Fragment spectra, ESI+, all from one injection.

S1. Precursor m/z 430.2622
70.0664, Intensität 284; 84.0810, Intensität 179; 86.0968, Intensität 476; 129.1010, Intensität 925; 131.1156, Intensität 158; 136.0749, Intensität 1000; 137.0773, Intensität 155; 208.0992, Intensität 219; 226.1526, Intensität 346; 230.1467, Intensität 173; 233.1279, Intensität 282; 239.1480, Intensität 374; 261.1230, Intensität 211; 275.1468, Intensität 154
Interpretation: Low-mass fragments fit 86.0968 C5H12N+, 84.0810 C5H10N+. Often a marker: 86.0968 (leucine or isoleucine immonium), 84.0810 (lysine or pipecolate immonium); isomers are possible. Formula: undetermined. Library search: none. Eluted at 236 s.

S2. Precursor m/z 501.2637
70.0672, Intensität 213; 120.0825, Intensität 142; 136.0774, Intensität 294; 155.0822, Intensität 437 C7H11N2O2+; 183.1504, Intensität 288; 213.0882, Intensität 322 C10H9N6+; 217.1345, Intensität 207 C13H17N2O+; 230.1152, Intensität 1000; 231.1170, Intensität 161; 233.1314, Intensität 258; 245.1304, Intensität 175; 252.1365, Intensität 180 C17H18NO+; 261.1252, Intensität 221; 337.2258, Intensität 329
Interpretation: Best ion formula, uncertain: C21H37N6O8+. The call may need more than this one scan. Eluted at 253 s.

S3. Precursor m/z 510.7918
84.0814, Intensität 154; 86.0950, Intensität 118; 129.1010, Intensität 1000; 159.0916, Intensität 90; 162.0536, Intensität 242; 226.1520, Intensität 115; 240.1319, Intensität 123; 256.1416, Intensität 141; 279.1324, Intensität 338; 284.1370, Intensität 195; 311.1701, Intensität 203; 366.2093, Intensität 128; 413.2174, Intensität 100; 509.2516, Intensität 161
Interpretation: Low-mass fragments fit 86.0950 C5H12N+, 84.0814 C5H10N+. Often a marker: 84.0814 (lysine or pipecolate immonium); isomers are possible. Formula: undetermined. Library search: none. Eluted at 234 s.

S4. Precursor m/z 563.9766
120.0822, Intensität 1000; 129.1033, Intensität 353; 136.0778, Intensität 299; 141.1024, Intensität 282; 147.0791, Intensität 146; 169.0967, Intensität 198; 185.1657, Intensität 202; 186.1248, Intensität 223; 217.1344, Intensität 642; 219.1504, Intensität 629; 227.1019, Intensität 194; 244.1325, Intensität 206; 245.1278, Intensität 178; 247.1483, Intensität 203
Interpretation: Formula: undetermined. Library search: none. Eluted at 260 s.

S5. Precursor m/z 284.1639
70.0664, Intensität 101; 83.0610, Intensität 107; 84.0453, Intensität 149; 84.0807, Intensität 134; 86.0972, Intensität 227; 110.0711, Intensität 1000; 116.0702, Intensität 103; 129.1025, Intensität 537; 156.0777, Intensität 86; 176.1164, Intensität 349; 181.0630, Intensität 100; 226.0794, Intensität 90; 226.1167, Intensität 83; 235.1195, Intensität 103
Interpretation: Low-mass fragments fit 116.0702 C5H10NO2+, 86.0972 C5H12N+, 84.0807 C5H10N+, 84.0453 C4H6NO+, 83.0610 C4H7N2+. Often a marker: 86.0972 (leucine or isoleucine immonium); isomers are possible. Formula: undetermined. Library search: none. Eluted at 153 s.

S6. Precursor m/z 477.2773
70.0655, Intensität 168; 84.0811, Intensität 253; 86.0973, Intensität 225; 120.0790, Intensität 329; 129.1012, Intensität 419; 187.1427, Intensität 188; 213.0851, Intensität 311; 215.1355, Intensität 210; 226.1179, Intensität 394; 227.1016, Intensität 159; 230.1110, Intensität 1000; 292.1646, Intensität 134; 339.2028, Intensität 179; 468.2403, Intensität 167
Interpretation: Low-mass fragments fit 86.0973 C5H12N+, 84.0811 C5H10N+, 70.0655 C4H8N+. Often a marker: 86.0973 (leucine or isoleucine immonium), 84.0811 (lysine or pipecolate immonium), 70.0655 (proline immonium); isomers are possible. Formula: undetermined. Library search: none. Eluted at 235 s.

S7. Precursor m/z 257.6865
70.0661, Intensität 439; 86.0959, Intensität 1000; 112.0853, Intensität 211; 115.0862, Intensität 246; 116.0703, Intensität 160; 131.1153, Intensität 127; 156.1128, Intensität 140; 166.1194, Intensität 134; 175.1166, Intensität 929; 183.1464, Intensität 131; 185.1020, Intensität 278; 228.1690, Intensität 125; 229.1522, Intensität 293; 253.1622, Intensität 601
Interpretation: Formula: undetermined. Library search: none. Eluted at 223 s.

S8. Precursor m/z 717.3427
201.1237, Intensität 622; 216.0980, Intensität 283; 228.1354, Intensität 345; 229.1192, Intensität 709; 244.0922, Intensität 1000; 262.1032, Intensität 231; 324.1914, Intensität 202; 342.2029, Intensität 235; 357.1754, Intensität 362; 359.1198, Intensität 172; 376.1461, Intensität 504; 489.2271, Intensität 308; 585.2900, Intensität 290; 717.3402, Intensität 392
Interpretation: Tentative formulas, best first: C33H53N2O15+ (100% of fragment height). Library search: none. Eluted at 92 s.

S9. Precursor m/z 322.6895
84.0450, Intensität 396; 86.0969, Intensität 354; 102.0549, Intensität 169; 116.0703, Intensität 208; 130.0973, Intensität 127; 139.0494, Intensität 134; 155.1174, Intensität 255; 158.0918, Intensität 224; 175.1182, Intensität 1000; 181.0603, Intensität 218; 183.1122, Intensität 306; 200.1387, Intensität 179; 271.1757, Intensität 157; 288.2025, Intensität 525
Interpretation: Low-mass fragments fit 116.0703 C5H10NO2+, 102.0549 C4H8NO2+, 86.0969 C5H12N+, 84.0450 C4H6NO+. Often a marker: 86.0969 (leucine or isoleucine immonium), 84.0450 (glutamate or glutamine fragment); isomers are possible. Formula: undetermined. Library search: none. Eluted at 176 s.

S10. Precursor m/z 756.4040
110.0707, Intensität 130 C5H8N3+; 235.1184, Intensität 65; 244.1290, Intensität 84; 263.1379, Intensität 191 C14H19N2O3+; 339.2013, Intensität 134; 357.2117, Intensität 66; 382.1864, Intensität 128; 400.1976, Intensität 220; 407.2396, Intensität 69; 466.2764, Intensität 300; 467.2785, Intensität 73; 494.2715, Intensität 690; 495.2741, Intensität 188; 756.4037, Intensität 1000 C36H54N9O9+ (precursor)
Interpretation: C36H54N9O9+; most likely C36H53N9O9 as [M+H]+. No structure assigned. Eluted at 193 s.
Chance of each structure for C36H53N9O9 [M+H]+: CCC(C)C(NC(=O)C(CCCCN)NC(=O)C(N)CC(=O)O)C(=O)NC(Cc1cnc[nH]1)C(=O)N1CCCC1C(=O)NC(Cc1ccccc1)C(=O)O 35%; CC(C)CC(NC(=O)C(CCCCN)NC(=O)C(N)CC(=O)O)C(=O)NC(Cc1cnc[nH]1)C(=O)N1CCCC1C(=O)NC(Cc1ccccc1)C(=O)O (in silico) 3%; something else 62%

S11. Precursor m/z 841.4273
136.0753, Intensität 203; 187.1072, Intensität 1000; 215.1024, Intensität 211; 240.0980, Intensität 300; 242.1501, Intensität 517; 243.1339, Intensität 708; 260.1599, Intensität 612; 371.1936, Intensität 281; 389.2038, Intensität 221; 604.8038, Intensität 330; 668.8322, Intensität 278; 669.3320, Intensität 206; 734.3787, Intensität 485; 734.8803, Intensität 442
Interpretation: Formula: undetermined. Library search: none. Eluted at 273 s.

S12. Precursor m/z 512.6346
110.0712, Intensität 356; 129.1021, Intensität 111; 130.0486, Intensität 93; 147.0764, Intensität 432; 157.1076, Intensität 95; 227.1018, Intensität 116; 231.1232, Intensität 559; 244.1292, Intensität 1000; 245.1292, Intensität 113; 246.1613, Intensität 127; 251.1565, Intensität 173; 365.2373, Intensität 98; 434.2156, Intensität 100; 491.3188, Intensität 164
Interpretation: Formula: undetermined. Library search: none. Eluted at 66 s.

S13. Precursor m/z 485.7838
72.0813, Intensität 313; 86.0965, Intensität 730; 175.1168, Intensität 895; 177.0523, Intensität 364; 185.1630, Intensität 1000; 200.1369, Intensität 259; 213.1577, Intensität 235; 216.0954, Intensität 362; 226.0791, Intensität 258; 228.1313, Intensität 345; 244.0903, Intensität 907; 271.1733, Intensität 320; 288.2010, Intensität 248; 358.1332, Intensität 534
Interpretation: Low-mass fragments fit 86.0965 C5H12N+, 72.0813 C4H10N+. Often a marker: 86.0965 (leucine or isoleucine immonium); isomers are possible. Formula: undetermined. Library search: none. Eluted at 221 s.

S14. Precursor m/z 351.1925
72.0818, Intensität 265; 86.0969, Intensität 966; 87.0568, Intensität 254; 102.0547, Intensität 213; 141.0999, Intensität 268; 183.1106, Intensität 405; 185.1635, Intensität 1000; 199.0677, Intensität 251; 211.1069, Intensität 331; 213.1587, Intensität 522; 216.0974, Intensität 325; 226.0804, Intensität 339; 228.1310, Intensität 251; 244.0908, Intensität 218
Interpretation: Low-mass fragments fit 102.0547 C4H8NO2+, 86.0969 C5H12N+, 72.0818 C4H10N+. Often a marker: 86.0969 (leucine or isoleucine immonium); isomers are possible. Formula: undetermined. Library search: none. Eluted at 211 s.

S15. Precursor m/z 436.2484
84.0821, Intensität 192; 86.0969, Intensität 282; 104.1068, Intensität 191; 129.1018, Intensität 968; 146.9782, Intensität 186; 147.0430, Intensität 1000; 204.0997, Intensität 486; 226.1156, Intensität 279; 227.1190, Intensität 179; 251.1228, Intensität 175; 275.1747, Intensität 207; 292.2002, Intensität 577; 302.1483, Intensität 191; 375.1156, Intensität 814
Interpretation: Low-mass fragments fit 104.1068 C5H14NO+, 86.0969 C5H12N+. Often a marker: 104.1068 (choline), 86.0969 (leucine or isoleucine immonium); isomers are possible. Formula: undetermined. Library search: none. Eluted at 212 s.

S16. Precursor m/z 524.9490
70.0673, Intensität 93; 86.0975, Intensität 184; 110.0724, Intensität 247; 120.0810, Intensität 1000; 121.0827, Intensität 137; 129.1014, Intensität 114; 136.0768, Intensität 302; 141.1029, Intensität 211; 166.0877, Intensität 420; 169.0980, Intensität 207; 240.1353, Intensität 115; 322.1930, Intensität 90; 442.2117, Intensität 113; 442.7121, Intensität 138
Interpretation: Low-mass fragments fit 141.1029 C7H13N2O+, 120.0810 C8H10N+, 86.0975 C5H12N+. Often a marker: 120.0810 (phenylalanine immonium), 86.0975 (leucine or isoleucine immonium); isomers are possible. Formula: undetermined. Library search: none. Eluted at 259 s.

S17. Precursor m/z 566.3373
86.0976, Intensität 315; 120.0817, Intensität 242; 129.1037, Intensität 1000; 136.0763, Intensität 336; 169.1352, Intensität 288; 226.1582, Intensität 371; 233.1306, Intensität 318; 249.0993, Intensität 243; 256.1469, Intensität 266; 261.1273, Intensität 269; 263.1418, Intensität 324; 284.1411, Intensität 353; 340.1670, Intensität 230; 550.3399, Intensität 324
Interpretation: Low-mass fragments fit 136.0763 C8H10NO+. Often a marker: 136.0763 (tyrosine immonium); isomers are possible. Formula: undetermined. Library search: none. Eluted at 250 s.

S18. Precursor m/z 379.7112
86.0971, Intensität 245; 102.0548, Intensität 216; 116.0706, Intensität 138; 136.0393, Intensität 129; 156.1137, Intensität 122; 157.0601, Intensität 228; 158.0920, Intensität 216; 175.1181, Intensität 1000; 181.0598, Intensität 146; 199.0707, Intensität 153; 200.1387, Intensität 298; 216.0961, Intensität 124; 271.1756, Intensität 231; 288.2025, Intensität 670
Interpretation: Low-mass fragments fit 116.0706 C5H10NO2+, 102.0548 C4H8NO2+, 86.0971 C5H12N+. Often a marker: 86.0971 (leucine or isoleucine immonium); isomers are possible. Formula: undetermined. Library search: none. Eluted at 181 s.

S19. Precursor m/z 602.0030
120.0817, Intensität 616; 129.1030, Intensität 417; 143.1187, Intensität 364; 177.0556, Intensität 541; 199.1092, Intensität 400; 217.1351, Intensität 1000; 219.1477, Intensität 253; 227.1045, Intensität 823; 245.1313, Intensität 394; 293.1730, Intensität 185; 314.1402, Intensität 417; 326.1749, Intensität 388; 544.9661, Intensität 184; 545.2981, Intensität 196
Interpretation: Low-mass fragments fit 143.1187 C7H15N2O+, 129.1030 C6H13N2O+. Formula: undetermined. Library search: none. Eluted at 255 s.

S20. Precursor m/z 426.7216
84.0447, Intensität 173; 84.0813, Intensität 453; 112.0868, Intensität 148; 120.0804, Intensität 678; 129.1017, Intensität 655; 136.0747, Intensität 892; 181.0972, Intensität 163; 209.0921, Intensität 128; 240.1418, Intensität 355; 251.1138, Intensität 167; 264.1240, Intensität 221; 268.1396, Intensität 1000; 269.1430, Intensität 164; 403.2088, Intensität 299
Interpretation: Low-mass fragments fit 120.0804 C8H10N+, 84.0813 C5H10N+, 84.0447 C4H6NO+. Often a marker: 120.0804 (phenylalanine immonium), 84.0813 (lysine or pipecolate immonium), 84.0447 (glutamate or glutamine fragment); isomers are possible. Formula: undetermined. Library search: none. Eluted at 186 s.

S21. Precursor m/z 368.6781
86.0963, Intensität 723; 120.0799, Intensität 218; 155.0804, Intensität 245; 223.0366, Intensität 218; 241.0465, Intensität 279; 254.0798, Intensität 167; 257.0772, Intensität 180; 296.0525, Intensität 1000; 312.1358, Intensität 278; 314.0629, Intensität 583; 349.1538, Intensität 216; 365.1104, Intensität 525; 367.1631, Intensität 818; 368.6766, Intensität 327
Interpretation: Low-mass fragments fit 86.0963 C5H12N+. Often a marker: 86.0963 (leucine or isoleucine immonium); isomers are possible. Formula: undetermined. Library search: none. Eluted at 231 s.

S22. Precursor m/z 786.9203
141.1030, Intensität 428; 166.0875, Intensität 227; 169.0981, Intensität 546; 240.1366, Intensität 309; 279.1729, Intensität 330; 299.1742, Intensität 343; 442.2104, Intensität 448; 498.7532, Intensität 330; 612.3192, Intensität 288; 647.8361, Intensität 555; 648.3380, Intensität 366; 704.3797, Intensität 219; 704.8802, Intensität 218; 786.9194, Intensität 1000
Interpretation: Low-mass fragments fit 141.1030 C7H13N2O+. Formula: undetermined. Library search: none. Eluted at 258 s.

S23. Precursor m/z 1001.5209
230.1150, Intensität 76; 261.1273, Intensität 32; 337.2277, Intensität 102; 365.2234, Intensität 146; 366.2255, Intensität 27; 594.3304, Intensität 297; 595.3339, Intensität 97; 741.4025, Intensität 54; 742.4049, Intensität 28; 744.4102, Intensität 41; 772.4133, Intensität 98; 773.4141, Intensität 51; 984.4929, Intensität 25 C47H70N9O14+ loss of NH3; 1001.5215, Intensität 1000 C47H73N10O14+ (precursor)
Interpretation: Best ion formula, uncertain: C47H73N10O14+. The call may need more than this one scan. Eluted at 254 s.
Chance of each structure for C47H72N10O14 [M+H]+: CC(C)CC(NC(=O)C(NC(=O)C1CCCN1C(=O)C(CCC(=O)O)NC(=O)C(CCC(N)=O)NC(=O)C(N)Cc1ccc(O)cc1)C(C)C)C(=O)NCC(=O)N1CCCC1C(=O)NC(C(=O)O)C(C)C 19%; something else 81%

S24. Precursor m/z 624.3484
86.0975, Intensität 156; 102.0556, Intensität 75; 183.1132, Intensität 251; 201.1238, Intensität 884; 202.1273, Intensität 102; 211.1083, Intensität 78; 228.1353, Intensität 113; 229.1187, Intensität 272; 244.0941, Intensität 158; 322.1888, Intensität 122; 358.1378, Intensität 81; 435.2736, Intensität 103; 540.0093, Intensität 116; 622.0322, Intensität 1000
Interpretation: Low-mass fragments fit 102.0556 C4H8NO2+, 86.0975 C5H12N+. Often a marker: 86.0975 (leucine or isoleucine immonium); isomers are possible. Formula: undetermined. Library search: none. Eluted at 264 s.

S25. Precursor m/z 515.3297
86.0974, Intensität 82 C5H12N+; 130.0640, Intensität 187 C9H8N+; 158.0891, Intensität 63; 175.1193, Intensität 248 C6H15N4O2+; 183.1111, Intensität 79 C9H15N2O2+; 200.1394, Intensität 431 C9H18N3O2+; 201.1407, Intensität 67; 228.1321, Intensität 189; 231.1252, Intensität 61; 244.1280, Intensität 172; 271.1770, Intensität 139; 288.2033, Intensität 59; 498.3049, Intensität 99 C22H40N7O6+ loss of NH3; 515.3301, Intensität 1000 C22H43N8O6+ (precursor)
Interpretation: C22H43N8O6+; most likely C22H42N8O6 as [M+H]+. No structure assigned. Likely class: Polypeptides. Eluted at 126 s.

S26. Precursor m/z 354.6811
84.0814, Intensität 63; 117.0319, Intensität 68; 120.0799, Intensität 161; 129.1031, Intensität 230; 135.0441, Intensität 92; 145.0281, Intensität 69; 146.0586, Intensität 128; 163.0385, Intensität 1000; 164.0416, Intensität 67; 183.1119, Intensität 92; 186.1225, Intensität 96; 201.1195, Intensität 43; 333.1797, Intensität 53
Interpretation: Low-mass fragments fit 129.1031 C6H13N2O+, 84.0814 C5H10N+. Formula: undetermined. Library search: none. Eluted at 134 s.

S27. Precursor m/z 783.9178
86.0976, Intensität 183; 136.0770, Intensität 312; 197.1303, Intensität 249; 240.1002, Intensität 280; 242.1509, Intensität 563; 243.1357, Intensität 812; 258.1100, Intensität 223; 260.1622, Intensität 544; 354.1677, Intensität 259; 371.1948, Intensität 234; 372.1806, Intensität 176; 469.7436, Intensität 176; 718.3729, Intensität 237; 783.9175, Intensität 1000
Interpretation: Formula: undetermined. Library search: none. Eluted at 263 s.

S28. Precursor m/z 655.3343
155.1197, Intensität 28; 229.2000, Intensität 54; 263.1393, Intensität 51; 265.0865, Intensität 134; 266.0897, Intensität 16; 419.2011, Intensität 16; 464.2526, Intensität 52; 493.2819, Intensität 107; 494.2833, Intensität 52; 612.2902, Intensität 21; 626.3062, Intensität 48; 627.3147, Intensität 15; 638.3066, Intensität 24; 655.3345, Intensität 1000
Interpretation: Losses from the precursor: NH3 to 638.3066, C6H10O5 to 493.2819. Formula: undetermined. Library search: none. Eluted at 173 s.

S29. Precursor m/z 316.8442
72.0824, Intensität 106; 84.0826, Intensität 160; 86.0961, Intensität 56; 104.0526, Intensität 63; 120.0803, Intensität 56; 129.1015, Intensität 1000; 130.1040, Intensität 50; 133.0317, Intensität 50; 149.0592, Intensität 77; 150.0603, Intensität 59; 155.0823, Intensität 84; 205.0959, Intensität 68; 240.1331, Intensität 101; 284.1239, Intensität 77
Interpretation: Low-mass fragments fit 86.0961 C5H12N+. Formula: undetermined. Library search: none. Eluted at 92 s.

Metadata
Source given for the study: food metagenome
Mass spectrometer: maXis
This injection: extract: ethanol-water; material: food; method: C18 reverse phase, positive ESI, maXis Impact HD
Data set: GFOP - Food - Plate1-26;28
Tags: Food, Global FoodOmics, GFOP, Beverage
Repository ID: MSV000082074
